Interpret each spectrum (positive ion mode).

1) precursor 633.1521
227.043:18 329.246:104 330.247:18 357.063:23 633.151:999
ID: Likely siloxane background ion. A better scan would help confirm this. Elutes at 569 s.

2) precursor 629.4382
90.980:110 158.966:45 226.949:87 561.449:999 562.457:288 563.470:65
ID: Formula candidates: C36H62NaO7+ (score 0.13, explains 71%). Elutes at 677 s.

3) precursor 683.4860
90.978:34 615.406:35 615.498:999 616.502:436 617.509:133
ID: Formula candidates: C46H67O2S+ (score 0.10, explains 85%). Elutes at 714 s.

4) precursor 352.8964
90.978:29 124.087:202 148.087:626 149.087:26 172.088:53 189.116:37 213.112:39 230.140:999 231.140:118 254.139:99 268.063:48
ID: By mass alone: 148.087 C8H10N3+, 124.087 C6H10N3+. Elutes at 790 s.

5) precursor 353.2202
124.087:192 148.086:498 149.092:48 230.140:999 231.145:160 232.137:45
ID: By mass alone: 148.086 C8H10N3+, 124.087 C6H10N3+. Elutes at 793 s.

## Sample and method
Source given for the study: food metagenome
Instrument: maXis
Study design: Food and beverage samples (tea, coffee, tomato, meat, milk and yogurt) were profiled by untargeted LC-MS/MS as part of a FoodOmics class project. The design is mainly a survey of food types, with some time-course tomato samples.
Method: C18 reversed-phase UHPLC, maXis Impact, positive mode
Material: beef
Extract: ethanol
Study: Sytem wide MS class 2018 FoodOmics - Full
